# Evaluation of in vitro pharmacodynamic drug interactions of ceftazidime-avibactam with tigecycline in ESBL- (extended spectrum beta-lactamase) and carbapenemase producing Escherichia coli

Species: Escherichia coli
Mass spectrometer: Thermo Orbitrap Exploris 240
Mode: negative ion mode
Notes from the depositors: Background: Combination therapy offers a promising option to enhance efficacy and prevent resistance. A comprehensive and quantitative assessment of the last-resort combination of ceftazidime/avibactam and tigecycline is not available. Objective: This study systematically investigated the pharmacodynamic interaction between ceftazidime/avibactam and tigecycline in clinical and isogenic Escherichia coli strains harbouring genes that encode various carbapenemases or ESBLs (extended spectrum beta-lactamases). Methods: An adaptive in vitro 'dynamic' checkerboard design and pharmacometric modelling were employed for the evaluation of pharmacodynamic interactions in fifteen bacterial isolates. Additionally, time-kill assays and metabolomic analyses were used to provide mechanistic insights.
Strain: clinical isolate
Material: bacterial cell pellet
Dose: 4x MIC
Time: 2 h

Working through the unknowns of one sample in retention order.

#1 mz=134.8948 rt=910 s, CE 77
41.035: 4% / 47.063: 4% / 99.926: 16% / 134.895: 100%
Likely inorganic or metal-containing ion. A better scan would help confirm this. Confidence 0.78.

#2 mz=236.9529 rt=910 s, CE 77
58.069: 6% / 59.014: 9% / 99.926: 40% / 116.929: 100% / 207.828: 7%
Likely inorganic or metal-containing ion. A better scan would help confirm this. Confidence 0.78.

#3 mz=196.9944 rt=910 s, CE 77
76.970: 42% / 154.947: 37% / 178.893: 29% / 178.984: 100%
Likely inorganic or metal-containing ion. Confidence 0.80.

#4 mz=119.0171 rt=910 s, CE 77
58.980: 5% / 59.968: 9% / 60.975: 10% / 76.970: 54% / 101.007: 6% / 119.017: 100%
Best ion formula, uncertain: C4H7O2S-. Likely class: Sulfonyls. Confidence 0.51.
Peak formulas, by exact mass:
119.017 = C4H7O2S- (precursor)
101.007 = C4H5OS-
76.970 = CHO2S-
60.975 = CHOS-

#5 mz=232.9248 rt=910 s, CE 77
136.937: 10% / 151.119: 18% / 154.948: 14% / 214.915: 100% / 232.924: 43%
Likely inorganic or metal-containing ion. Confidence 0.80.

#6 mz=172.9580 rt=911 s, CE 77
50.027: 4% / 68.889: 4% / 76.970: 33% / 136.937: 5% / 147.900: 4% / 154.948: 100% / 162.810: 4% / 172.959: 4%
Best ion formula, uncertain: C2H5O5S2-. A better scan would help confirm this. Confidence 0.86.
Peak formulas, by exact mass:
172.959 = C2H5O5S2- (precursor)
154.948 = C2H3O4S2-
136.937 = C2HO3S2-
76.970 = CHO2S-

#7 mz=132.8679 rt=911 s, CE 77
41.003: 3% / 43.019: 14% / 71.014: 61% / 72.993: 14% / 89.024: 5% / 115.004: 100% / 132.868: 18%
No formula scored well. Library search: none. The spectrum may be mixed.

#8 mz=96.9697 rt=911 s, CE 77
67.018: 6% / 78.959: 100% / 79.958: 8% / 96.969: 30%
Best ion formula, uncertain: CH2ClO3-. A better scan would help confirm this. Confidence 0.87.
Peak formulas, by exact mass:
96.969 = CH2ClO3- (precursor)
78.959 = CClO2-
Chance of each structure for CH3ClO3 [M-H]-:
chloromethanetriol, OC(O)(O)Cl, p=21%
other, p=79%
